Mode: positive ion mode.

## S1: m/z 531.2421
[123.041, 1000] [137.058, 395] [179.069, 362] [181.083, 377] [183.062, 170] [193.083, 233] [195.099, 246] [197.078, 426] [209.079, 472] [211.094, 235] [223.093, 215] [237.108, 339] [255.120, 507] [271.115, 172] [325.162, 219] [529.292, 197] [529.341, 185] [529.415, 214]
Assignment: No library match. Candidate ion formulas, none certain: C23H40NaO12+, score 0.08. It comes off at 723 s.

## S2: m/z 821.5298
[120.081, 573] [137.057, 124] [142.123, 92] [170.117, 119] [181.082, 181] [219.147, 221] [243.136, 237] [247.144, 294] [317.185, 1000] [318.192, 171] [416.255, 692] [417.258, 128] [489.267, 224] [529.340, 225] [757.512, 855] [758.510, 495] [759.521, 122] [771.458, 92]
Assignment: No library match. No formula scored well. Precursor loses CH2O2 + H2O to 757.512. Low-mass fragments fit 120.081 C8H10N+. Possible markers: 120.081 (phenylalanine immonium). It comes off at 390 s.

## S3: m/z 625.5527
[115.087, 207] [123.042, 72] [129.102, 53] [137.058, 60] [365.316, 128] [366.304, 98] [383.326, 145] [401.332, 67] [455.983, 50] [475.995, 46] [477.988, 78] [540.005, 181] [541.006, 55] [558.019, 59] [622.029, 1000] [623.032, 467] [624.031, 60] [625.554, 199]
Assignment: Composition C37H73N2O5+; not identified further. Much of the strong signal is not assigned to this ion. It comes off at 547 s.

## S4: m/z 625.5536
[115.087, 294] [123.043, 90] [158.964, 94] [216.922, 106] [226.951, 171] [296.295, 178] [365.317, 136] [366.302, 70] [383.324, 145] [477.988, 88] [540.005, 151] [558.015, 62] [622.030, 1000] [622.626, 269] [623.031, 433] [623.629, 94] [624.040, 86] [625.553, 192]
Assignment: Composition C37H73N2O5+; not identified further. Much of the strong signal is not assigned to this ion. It comes off at 729 s.

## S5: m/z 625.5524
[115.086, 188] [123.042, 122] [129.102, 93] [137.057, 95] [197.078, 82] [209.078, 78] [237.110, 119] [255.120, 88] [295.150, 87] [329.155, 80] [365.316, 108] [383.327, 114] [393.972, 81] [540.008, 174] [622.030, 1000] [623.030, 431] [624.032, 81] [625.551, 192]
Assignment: Composition C37H73N2O5+; not identified further. Much of the strong signal is not assigned to this ion. It comes off at 613 s.

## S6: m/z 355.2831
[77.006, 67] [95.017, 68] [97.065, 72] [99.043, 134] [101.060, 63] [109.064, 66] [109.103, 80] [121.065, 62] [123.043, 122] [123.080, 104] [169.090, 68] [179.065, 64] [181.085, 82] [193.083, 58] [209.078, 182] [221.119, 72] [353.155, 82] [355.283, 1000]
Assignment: Composition C21H39O4+; not identified further. This scan alone may not settle the call. It comes off at 448 s.

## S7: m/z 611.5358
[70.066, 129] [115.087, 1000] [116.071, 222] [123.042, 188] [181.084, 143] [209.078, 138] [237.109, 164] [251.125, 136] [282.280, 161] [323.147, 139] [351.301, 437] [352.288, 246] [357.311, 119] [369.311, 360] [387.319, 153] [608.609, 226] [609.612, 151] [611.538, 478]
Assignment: [M+H]+ of C36H70N2O5; a weak lead is CCCCCCCCCCCCCC(=O)OC(CCCCCCCC)CCCCCCCC(=O)NC(CCCN)C(=O)O or something close to it. (p = 0.52). It comes off at 537 s.
Peak assignments: 115.087 C5H11N2O+; 116.071 C5H10NO2+; 282.280 C18H36NO+; 351.301 C21H39N2O2+; 357.311 C20H41N2O3+; 369.311 C21H41N2O3+; 611.538 C36H71N2O5+ precursor
Chance of each structure for C36H70N2O5 [M+H]+: NAOrn 15:0/16:0, CCCCCCCCCCCCCCC(=O)OC(CCCCCCCC)CCCCCCC(=O)NC(CCCN)C(=O)O 0.14; CCCCCCCCCCCCCC(=O)OC(CCCCCCCC)CCCCCCCC(=O)NC(CCCN)C(=O)O 0.13; 5-amino-2-(9-decanoyloxyhenicosanoylamino)pentanoic acid, CCCCCCCCCCCCC(CCCCCCCC(=O)NC(CCCN)C(=O)O)OC(=O)CCCCCCCCC 0.09; 5-amino-2-(9-undecanoyloxyicosanoylamino)pentanoic acid, CCCCCCCCCCCC(CCCCCCCC(=O)NC(CCCN)C(=O)O)OC(=O)CCCCCCCCCC 0.08; 5-amino-2-(9-dodecanoyloxynonadecanoylamino)pentanoic acid, CCCCCCCCCCCC(=O)OC(CCCCCCCCCC)CCCCCCCC(=O)NC(CCCN)C(=O)O 0.06; other 0.50

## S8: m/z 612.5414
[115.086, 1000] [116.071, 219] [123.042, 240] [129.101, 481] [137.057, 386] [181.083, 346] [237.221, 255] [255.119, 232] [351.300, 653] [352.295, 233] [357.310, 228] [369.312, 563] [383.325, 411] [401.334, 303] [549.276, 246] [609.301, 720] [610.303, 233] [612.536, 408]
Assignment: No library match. No formula scored well. Low-mass fragments fit 116.071 C5H10NO2+, 115.086 C5H11N2O+. It comes off at 524 s.

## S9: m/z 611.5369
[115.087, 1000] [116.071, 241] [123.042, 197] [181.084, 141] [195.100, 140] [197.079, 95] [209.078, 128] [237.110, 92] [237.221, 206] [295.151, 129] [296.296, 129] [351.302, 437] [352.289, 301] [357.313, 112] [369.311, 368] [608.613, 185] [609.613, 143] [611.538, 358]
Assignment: Likely NAOrn 15:0/16:0, CCCCCCCCCCCCCCC(=O)OC(CCCCCCCC)CCCCCCC(=O)NC(CCCN)C(=O)O or a close isomer (C36H70N2O5, [M+H]+). (p = 0.88). It comes off at 568 s.
Peak assignments: 115.087 C5H11N2O+; 116.071 C5H10NO2+; 237.221 C16H29O+; 296.296 C19H38NO+; 351.302 C21H39N2O2+; 369.311 C21H41N2O3+; 611.538 C36H71N2O5+ precursor
Chance of each structure for C36H70N2O5 [M+H]+: NAOrn 15:0/16:0, CCCCCCCCCCCCCCC(=O)OC(CCCCCCCC)CCCCCCC(=O)NC(CCCN)C(=O)O 0.14; CCCCCCCCCCCCCC(=O)OC(CCCCCCCC)CCCCCCCC(=O)NC(CCCN)C(=O)O 0.12; 5-amino-2-(9-decanoyloxyhenicosanoylamino)pentanoic acid, CCCCCCCCCCCCC(CCCCCCCC(=O)NC(CCCN)C(=O)O)OC(=O)CCCCCCCCC 0.10; 5-amino-2-(9-undecanoyloxyicosanoylamino)pentanoic acid, CCCCCCCCCCCC(CCCCCCCC(=O)NC(CCCN)C(=O)O)OC(=O)CCCCCCCCCC 0.09; 5-amino-2-(9-dodecanoyloxynonadecanoylamino)pentanoic acid, CCCCCCCCCCCC(=O)OC(CCCCCCCCCC)CCCCCCCC(=O)NC(CCCN)C(=O)O 0.06; other 0.49

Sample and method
Organism or sample type: Ceratotherium simum simum
Instrument: maXis
Preparation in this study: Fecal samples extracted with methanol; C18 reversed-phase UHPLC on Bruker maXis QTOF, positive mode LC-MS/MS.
Material: feces
Method: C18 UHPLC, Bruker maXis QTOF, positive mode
Extract: methanol
Study: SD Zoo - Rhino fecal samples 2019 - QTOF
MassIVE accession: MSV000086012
